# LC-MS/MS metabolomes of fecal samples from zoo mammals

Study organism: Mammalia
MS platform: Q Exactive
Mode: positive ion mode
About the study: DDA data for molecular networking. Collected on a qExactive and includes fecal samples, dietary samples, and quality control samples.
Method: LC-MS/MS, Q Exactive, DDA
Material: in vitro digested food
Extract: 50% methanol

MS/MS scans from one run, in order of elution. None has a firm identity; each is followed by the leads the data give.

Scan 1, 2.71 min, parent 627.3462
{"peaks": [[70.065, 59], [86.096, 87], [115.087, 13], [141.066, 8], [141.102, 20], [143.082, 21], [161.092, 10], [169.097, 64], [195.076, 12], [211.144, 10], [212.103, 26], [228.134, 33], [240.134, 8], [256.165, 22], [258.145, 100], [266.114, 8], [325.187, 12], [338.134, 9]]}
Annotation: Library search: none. Formula: undetermined. By mass alone: 169.097 C8H13N2O2+, 161.092 C6H13N2O3+, 143.082 C6H11N2O2+, 141.102 C7H13N2O+, 141.066 C6H9N2O2+, 115.087 C5H11N2O+, 86.096 C5H12N+, 70.065 C4H8N+.

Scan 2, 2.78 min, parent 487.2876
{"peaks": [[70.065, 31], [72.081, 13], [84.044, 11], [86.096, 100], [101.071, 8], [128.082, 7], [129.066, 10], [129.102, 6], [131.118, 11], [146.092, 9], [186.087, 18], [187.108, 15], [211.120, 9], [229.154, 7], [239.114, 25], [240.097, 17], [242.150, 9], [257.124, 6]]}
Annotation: Ion C21H39N6O7+, likely [M+H]+ of C21H38N6O7; structure open. Likely class: Polypeptides. (p = 0.84).
Annotated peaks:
  257.124 C10H17N4O4+
  242.150 C11H20N3O3+
  240.097 C10H14N3O4+
  239.114 C10H15N4O3+
  229.154 C11H21N2O3+
  211.120 C9H15N4O2+
  187.108 C8H15N2O3+
  186.087 C7H12N3O3+
  146.092 C5H12N3O2+
  131.118 C6H15N2O+
  129.102 C6H13N2O+
  129.066 C5H9N2O2+
  128.082 C5H10N3O+
  101.071 C4H9N2O+
  86.096 C5H12N+
  84.044 C4H6NO+
  72.081 C4H10N+
  70.065 C4H8N+

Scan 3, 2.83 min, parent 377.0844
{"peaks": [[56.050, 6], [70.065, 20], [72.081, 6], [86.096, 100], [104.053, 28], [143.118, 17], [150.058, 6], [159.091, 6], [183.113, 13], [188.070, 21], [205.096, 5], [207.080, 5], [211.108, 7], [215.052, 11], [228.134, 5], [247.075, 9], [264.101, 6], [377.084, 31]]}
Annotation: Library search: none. Ranked ion formulas (unconfirmed): C14H21N2O6S2+ (93% of fragment height). By mass alone: 159.091 C10H11N2+, 143.118 C7H15N2O+, 86.096 C5H12N+, 72.081 C4H10N+, 70.065 C4H8N+, 56.050 C3H6N+.

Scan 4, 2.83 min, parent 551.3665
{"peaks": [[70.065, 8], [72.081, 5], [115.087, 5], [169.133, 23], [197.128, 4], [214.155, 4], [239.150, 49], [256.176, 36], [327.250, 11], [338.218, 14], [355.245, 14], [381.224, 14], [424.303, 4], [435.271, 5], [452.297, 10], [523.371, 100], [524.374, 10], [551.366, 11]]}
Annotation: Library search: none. Formula: undetermined. Losses from the precursor: CO to 523.371. By mass alone: 169.133 C9H17N2O+, 72.081 C4H10N+, 70.065 C4H8N+.

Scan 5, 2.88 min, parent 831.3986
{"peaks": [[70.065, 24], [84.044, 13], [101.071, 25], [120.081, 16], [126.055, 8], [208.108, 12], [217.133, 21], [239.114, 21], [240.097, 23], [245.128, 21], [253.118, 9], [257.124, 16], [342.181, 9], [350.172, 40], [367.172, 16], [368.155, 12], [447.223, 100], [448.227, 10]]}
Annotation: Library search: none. Formula: undetermined. By mass alone: 126.055 C6H8NO2+, 120.081 C8H10N+, 101.071 C4H9N2O+, 84.044 C4H6NO+, 70.065 C4H8N+.

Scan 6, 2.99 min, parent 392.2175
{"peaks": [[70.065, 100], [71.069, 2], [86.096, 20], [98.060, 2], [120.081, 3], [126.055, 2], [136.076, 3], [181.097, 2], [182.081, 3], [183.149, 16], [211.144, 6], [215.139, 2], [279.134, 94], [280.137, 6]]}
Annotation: [M+H]+ of C20H29N3O5; a weak lead is Ile-Pro-Tyr, CCC(C)C(N)C(=O)N1CCCC1C(=O)NC(Cc1ccc(O)cc1)C(=O)O or something close to it. Likely class: Carboxylic acids and derivatives. (p = 0.53).
Annotated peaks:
  279.134 C14H19N2O4+ (loss of C6H11NO)
  211.144 C11H19N2O2+ (loss of C9H11NO3)
  183.149 C10H19N2O+
  86.096 C5H12N+
  70.065 C4H8N+
Candidates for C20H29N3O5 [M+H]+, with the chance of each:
  Ile-Pro-Tyr, CCC(C)C(N)C(=O)N1CCCC1C(=O)NC(Cc1ccc(O)cc1)C(=O)O (20%)
  Leu-Pro-Tyr, CC(C)CC(N)C(=O)N1CCCC1C(=O)NC(Cc1ccc(O)cc1)C(=O)O (15%)
  none of these (65%)

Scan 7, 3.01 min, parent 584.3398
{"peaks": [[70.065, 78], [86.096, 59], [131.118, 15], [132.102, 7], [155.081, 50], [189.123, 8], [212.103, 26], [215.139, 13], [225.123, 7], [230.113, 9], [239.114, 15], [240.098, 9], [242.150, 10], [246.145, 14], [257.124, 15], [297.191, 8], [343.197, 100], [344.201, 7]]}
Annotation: Ion C26H46N7O8+, likely [M+H]+ of C26H45N7O8; structure open. Likely class: Polypeptides. This scan alone may not settle the call. (p = 0.90).
Annotated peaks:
  343.197 C15H27N4O5+
  257.124 C10H17N4O4+
  246.145 C10H20N3O4+
  242.150 C11H20N3O3+
  240.098 C10H14N3O4+
  239.114 C10H15N4O3+
  230.113 C9H16N3O4+
  225.123 C11H17N2O3+
  215.139 C10H19N2O3+
  212.103 C9H14N3O3+
  189.123 C8H17N2O3+
  155.081 C7H11N2O2+
  132.102 C6H14NO2+
  131.118 C6H15N2O+
  86.096 C5H12N+
  70.065 C4H8N+

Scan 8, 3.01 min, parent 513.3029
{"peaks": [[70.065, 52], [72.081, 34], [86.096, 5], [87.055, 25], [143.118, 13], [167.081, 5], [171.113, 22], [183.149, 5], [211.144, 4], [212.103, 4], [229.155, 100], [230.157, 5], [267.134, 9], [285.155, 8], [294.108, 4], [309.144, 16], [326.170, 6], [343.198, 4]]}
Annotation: Ion C23H41N6O7+, likely [M+H]+ of C23H40N6O7; structure open. Likely class: Polypeptides. This scan alone may not settle the call. (p = 0.88).
Annotated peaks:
  326.170 C15H24N3O5+ (loss of C8H17N3O2)
  309.144 C15H21N2O5+
  285.155 C12H21N4O4+
  267.134 C13H19N2O4+
  229.155 C11H21N2O3+
  183.149 C10H19N2O+
  171.113 C8H15N2O2+
  167.081 C8H11N2O2+
  143.118 C7H15N2O+
  87.055 C3H7N2O+
  86.096 C5H12N+
  72.081 C4H10N+
  70.065 C4H8N+

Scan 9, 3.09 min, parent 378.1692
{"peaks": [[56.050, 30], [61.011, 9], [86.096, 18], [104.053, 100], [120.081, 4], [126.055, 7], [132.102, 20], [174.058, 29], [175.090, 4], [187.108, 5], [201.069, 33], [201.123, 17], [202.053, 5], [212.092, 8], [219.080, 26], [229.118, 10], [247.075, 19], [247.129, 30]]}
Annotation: [M+H]+ of C15H27N3O6S; a weak lead is Met-Asp-Leu, CSCCC(N)C(=O)NC(CC(=O)O)C(=O)NC(CC(C)C)C(=O)O or something close to it. (p = 0.52).
Annotated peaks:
  247.129 C10H19N2O5+ (loss of C5H9NOS)
  247.075 C9H15N2O4S+ (loss of C6H13NO2)
  229.118 C10H17N2O4+ (loss of C5H11NO2S)
  219.080 C8H15N2O3S+ (loss of C7H13NO3)
  212.092 C10H14NO4+ (loss of C5H14N2O2S)
  202.053 C8H12NO3S+ (loss of C7H16N2O3)
  201.123 C9H17N2O3+ (loss of C6H11NO3S)
  201.069 C8H13N2O2S+ (loss of C7H15NO4)
  187.108 C8H15N2O3+ (loss of C7H13NO3S)
  174.058 C7H12NO2S+
  132.102 C6H14NO2+
  126.055 C6H8NO2+
  120.081 C8H10N+
  104.053 C4H10NS+
  86.096 C5H12N+
  61.011 C2H5S+
  56.050 C3H6N+
Candidates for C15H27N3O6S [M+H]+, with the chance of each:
  Met-Asp-Leu, CSCCC(N)C(=O)NC(CC(=O)O)C(=O)NC(CC(C)C)C(=O)O (40%)
  Met-Asp-Ile, CCC(C)C(NC(=O)C(CC(=O)O)NC(=O)C(N)CCSC)C(=O)O (5%)
  none of these (55%)

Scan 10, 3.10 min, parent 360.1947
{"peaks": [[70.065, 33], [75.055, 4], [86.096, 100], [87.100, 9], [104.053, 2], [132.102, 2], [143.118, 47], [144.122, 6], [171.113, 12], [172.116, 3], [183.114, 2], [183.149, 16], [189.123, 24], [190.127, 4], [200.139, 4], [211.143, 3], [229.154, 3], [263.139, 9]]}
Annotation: Ion C16H30N3O4S+, likely [M+H]+ of C16H29N3O4S; structure open. This scan alone may not settle the call. (p = 0.87).
Annotated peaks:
  263.139 C14H19N2O3+ (loss of C2H11NOS)
  200.139 C9H18N3O2+ (loss of C7H12O2S)
  189.123 C8H17N2O3+ (loss of C8H13NOS)
  183.149 C10H19N2O+ (loss of C6H11NO3S)
  171.113 C8H15N2O2+ (loss of C8H15NO2S)
  143.118 C7H15N2O+
  86.096 C5H12N+
  75.055 C2H7N2O+
  70.065 C4H8N+

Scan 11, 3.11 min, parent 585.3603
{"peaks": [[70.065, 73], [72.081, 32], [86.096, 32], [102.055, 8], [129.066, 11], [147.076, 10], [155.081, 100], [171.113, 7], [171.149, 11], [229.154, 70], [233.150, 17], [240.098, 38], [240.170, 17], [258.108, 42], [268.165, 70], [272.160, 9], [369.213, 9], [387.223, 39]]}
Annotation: Tentative composition C27H49N6O8+. (p = 0.82).
Annotated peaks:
  387.223 C17H31N4O6+ (loss of C10H18N2O2)
  369.213 C17H29N4O5+
  272.160 C12H22N3O4+
  268.165 C13H22N3O3+
  258.108 C10H16N3O5+
  240.170 C12H22N3O2+
  240.098 C10H14N3O4+
  233.150 C10H21N2O4+
  229.154 C11H21N2O3+
  171.149 C9H19N2O+
  171.113 C8H15N2O2+
  155.081 C7H11N2O2+
  147.076 C5H11N2O3+
  129.066 C5H9N2O2+
  102.055 C4H8NO2+
  86.096 C5H12N+
  72.081 C4H10N+
  70.065 C4H8N+

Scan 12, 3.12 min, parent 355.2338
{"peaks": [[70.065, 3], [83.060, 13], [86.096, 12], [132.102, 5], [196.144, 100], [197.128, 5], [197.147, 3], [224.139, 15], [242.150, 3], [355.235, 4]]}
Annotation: Tentative composition C17H31N4O4+. (p = 0.79).
Annotated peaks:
  355.235 precursor
  224.139 C11H18N3O2+ (loss of C6H13NO2)
  197.128 C10H17N2O2+ (loss of C7H14N2O2)
  196.144 C10H18N3O+ (loss of C7H13NO3)
  132.102 C6H14NO2+
  86.096 C5H12N+
  83.060 C4H7N2+

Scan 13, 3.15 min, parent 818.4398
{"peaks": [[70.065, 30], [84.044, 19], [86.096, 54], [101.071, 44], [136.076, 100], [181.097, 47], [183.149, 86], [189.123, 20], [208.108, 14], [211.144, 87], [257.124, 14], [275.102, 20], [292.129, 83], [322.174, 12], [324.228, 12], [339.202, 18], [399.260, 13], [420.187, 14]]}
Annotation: Tentative composition C38H60N9O11+. (p = 0.55).
Annotated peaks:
  324.228 C17H30N3O3+
  292.129 C14H18N3O4+
  275.102 C14H15N2O4+
  257.124 C10H17N4O4+
  211.144 C11H19N2O2+
  208.108 C10H14N3O2+
  189.123 C8H17N2O3+
  183.149 C10H19N2O+
  181.097 C9H13N2O2+
  136.076 C8H10NO+
  101.071 C4H9N2O+
  86.096 C5H12N+
  84.044 C4H6NO+
  70.065 C4H8N+

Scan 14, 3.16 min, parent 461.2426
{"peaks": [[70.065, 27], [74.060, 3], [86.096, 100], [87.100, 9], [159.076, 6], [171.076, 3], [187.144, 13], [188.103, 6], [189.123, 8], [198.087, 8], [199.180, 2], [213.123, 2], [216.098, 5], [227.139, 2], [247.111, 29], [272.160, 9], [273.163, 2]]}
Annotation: Ion C20H37N4O6S+, likely [M+H]+ of C20H36N4O6S; structure open. (p = 0.81).
Annotated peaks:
  272.160 C12H22N3O4+ (loss of C8H15NO2S)
  216.098 C8H14N3O4+
  198.087 C8H12N3O3+
  189.123 C8H17N2O3+
  188.103 C7H14N3O3+
  187.144 C9H19N2O2+
  159.076 C6H11N2O3+
  86.096 C5H12N+
  70.065 C4H8N+
Candidates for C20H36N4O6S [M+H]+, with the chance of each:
  CCC(C)C(N)C(=O)NC(C(=O)N1CCCC1C(=O)NC(CCSC)C(=O)O)C(C)O (in silico) (6%)
  CCC(C)C(NC(=O)C(N)C(C)O)C(=O)N1CCCC1C(=O)NC(CCSC)C(=O)O (in silico) (4%)
  none of these (90%)

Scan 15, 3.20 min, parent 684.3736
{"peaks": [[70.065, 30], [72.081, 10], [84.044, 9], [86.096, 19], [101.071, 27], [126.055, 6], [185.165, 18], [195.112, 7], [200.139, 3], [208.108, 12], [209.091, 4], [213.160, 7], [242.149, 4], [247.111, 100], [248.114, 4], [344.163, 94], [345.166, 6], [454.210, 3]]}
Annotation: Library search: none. Formula: undetermined. By mass alone: 126.055 C6H8NO2+, 101.071 C4H9N2O+, 86.096 C5H12N+, 84.044 C4H6NO+, 72.081 C4H10N+, 70.065 C4H8N+.

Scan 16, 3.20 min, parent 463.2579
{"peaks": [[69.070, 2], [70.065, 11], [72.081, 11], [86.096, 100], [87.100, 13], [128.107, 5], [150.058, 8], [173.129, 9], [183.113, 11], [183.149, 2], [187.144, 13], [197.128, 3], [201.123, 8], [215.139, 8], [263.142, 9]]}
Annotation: Ion C20H39N4O6S+, likely [M+H]+ of C20H38N4O6S; structure open. (p = 0.79).
Annotated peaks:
  263.142 C11H23N2O3S+
  215.139 C10H19N2O3+
  201.123 C9H17N2O3+
  187.144 C9H19N2O2+
  183.113 C9H15N2O2+
  173.129 C8H17N2O2+
  150.058 C5H12NO2S+
  128.107 C7H14NO+
  86.096 C5H12N+
  72.081 C4H10N+
  70.065 C4H8N+

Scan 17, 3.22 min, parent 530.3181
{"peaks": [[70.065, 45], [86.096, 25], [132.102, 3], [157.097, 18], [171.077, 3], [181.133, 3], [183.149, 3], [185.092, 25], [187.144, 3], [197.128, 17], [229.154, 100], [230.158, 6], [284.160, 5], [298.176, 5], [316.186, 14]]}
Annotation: Tentative composition C24H44N5O8+. (p = 0.51).
Annotated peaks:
  316.186 C14H26N3O5+
  298.176 C14H24N3O4+
  284.160 C13H22N3O4+
  229.154 C11H21N2O3+
  197.128 C10H17N2O2+
  185.092 C8H13N2O3+
  157.097 C7H13N2O2+
  86.096 C5H12N+
  70.065 C4H8N+

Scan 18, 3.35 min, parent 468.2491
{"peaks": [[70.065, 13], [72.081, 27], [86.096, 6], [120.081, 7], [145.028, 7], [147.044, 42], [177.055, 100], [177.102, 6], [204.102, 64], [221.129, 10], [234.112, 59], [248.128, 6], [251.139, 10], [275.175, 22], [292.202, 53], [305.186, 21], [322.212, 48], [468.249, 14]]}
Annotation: [M+H]+ of C26H33N3O5; a weak lead is COc1cc(C=CC(=O)NCCCCN(CCCN)C(=O)C=Cc2ccc(O)cc2)ccc1O or something close to it. Likely class: Cinnamic acids and derivatives. (p = 0.53).
Annotated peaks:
  468.249 precursor
  322.212 C17H28N3O3+ (loss of C9H6O2)
  305.186 C17H25N2O3+ (loss of C9H9NO2)
  292.202 C16H26N3O2+ (loss of C10H8O3)
  275.175 C16H23N2O2+ (loss of C10H11NO3)
  251.139 C13H19N2O3+
  248.128 C14H18NO3+
  234.112 C13H16NO3+
  221.129 C12H17N2O2+
  204.102 C12H14NO2+
  177.102 C10H13N2O+
  177.055 C10H9O3+
  147.044 C9H7O2+
  145.028 C9H5O2+
  120.081 C8H10N+
  86.096 C5H12N+
  72.081 C4H10N+
  70.065 C4H8N+
Candidates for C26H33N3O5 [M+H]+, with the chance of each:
  COc1cc(C=CC(=O)NCCCCN(CCCN)C(=O)C=Cc2ccc(O)cc2)ccc1O (12%)
  COc1cc(C=CC(=O)NCCCCNCCCNC(=O)C=Cc2ccc(O)cc2)ccc1O (11%)
  COc1cc(C=CC(=O)N(CCCCN)CCCNC(=O)C=Cc2ccc(O)cc2)ccc1O (10%)
  COc1cc(C=CC(=O)NCCCNCCCCNC(=O)C=Cc2ccc(O)cc2)ccc1O (5%)
  none of these (62%)

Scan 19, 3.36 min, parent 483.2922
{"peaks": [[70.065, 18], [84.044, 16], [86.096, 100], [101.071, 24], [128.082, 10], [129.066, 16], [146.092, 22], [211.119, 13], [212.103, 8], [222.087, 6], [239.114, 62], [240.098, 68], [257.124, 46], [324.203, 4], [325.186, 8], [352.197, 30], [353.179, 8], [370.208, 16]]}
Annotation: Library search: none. Ranked ion formulas (unconfirmed): C22H39N6O6+ (94% of fragment height). By mass alone: 146.092 C5H12N3O2+, 129.066 C5H9N2O2+, 128.082 C5H10N3O+, 101.071 C4H9N2O+, 86.096 C5H12N+, 84.044 C4H6NO+, 70.065 C4H8N+.

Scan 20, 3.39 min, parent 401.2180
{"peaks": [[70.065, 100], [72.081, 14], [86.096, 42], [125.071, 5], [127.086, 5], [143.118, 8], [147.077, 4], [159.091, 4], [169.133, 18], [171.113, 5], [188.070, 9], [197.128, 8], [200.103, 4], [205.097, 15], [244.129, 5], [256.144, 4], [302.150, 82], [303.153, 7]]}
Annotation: [M+H]+ of C21H28N4O4; a weak lead is CC(C)C(N)C(=O)N1CCCC1C(=O)NC(Cc1c[nH]c2ccccc12)C(=O)O or something close to it. Likely class: Carboxylic acids and derivatives. (p = 0.70).
Annotated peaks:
  302.150 C16H20N3O3+ (loss of C5H9NO)
  244.129 C10H18N3O4+ (loss of C11H11N)
  205.097 C11H13N2O2+ (loss of C10H16N2O2)
  197.128 C10H17N2O2+
  188.070 C11H10NO2+
  171.113 C8H15N2O2+
  169.133 C9H17N2O+
  159.091 C10H11N2+
  143.118 C7H15N2O+
  127.086 C6H11N2O+
  125.071 C6H9N2O+
  86.096 C5H12N+
  72.081 C4H10N+
  70.065 C4H8N+
Candidates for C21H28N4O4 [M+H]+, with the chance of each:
  CC(C)C(N)C(=O)N1CCCC1C(=O)NC(Cc1c[nH]c2ccccc12)C(=O)O (70%)
  none of these (30%)

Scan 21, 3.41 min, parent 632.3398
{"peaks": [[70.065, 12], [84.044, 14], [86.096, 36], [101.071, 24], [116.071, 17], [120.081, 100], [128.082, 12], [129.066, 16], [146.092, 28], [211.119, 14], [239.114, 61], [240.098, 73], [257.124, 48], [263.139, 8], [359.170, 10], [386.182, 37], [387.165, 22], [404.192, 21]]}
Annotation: Tentative composition C30H46N7O8+. (p = 0.80).
Annotated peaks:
  404.192 C19H26N5O5+
  387.165 C19H23N4O5+
  263.139 C14H19N2O3+
  257.124 C10H17N4O4+
  240.098 C10H14N3O4+
  239.114 C10H15N4O3+
  211.119 C9H15N4O2+
  146.092 C5H12N3O2+
  129.066 C5H9N2O2+
  128.082 C5H10N3O+
  120.081 C8H10N+
  116.071 C5H10NO2+
  101.071 C4H9N2O+
  86.096 C5H12N+
  84.044 C4H6NO+
  70.065 C4H8N+

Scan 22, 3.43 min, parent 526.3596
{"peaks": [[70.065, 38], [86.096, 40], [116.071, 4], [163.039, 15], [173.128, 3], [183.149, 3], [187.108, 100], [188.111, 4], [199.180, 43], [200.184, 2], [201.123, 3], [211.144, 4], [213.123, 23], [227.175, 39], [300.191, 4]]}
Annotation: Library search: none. Formula: undetermined. By mass alone: 86.096 C5H12N+, 70.065 C4H8N+.

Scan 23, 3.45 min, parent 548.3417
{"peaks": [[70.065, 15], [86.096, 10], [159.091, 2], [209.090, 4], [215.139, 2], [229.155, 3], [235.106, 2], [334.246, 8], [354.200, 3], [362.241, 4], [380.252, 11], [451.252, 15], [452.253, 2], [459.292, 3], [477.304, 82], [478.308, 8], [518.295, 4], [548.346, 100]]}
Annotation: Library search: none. Formula: undetermined. By mass alone: 86.096 C5H12N+, 70.065 C4H8N+.

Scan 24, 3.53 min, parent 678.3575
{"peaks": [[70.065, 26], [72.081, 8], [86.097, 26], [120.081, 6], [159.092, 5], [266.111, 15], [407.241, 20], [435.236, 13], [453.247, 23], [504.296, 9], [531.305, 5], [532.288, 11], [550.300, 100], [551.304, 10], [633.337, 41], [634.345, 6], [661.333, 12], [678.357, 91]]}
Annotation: [M+Na]+ of C33H49N7O7; a weak lead is CCC(C)C(N)C(=O)NC(CC(C)C)C(=O)NC(Cc1c[nH]c2ccccc12)C(=O)N1CCCC1C(=O)NC(CCC(N)=O)C(=O)O or something close to it. Likely class: Polypeptides. Another ion of the same compound would help confirm this. (p = 0.52).
Annotated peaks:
  678.357 precursor
  661.333 C33H46N6NaO7+ (loss of NH3)
  633.337 C32H46N6NaO6+ (loss of CH3NO)
  266.111 C10H17N3NaO4+
  159.092 C10H11N2+
  120.081 C8H10N+
  86.097 C5H12N+
  72.081 C4H10N+
  70.065 C4H8N+

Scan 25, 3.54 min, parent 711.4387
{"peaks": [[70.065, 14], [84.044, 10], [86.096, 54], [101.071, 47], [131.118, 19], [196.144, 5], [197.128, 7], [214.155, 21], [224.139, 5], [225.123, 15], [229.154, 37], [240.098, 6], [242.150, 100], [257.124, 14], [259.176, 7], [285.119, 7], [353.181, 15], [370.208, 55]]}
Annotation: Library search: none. Formula: undetermined. By mass alone: 131.118 C6H15N2O+, 101.071 C4H9N2O+, 86.096 C5H12N+, 84.044 C4H6NO+, 70.065 C4H8N+.
